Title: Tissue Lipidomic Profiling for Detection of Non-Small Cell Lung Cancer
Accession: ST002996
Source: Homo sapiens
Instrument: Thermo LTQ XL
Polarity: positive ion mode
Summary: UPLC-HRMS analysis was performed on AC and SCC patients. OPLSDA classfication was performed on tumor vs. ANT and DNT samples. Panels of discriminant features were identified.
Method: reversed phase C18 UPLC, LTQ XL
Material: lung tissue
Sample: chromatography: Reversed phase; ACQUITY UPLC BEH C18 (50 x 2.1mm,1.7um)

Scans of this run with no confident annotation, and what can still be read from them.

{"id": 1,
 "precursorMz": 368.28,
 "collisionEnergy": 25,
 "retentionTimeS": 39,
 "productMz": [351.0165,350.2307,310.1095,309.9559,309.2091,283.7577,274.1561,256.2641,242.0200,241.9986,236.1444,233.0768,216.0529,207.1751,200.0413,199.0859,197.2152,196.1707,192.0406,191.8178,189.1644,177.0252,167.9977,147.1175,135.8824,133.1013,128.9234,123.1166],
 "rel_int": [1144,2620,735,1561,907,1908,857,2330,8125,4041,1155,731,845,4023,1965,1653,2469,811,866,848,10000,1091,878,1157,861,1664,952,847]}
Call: Formula: undetermined. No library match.

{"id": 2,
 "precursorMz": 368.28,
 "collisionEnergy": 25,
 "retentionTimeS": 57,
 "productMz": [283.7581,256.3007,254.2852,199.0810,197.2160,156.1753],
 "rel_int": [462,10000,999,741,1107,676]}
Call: Formula: undetermined. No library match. The spectrum may be mixed.

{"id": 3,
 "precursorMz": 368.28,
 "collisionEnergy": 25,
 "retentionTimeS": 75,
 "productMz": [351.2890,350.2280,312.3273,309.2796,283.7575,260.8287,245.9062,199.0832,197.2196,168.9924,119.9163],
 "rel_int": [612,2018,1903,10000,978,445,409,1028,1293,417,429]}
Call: Formula: undetermined. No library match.
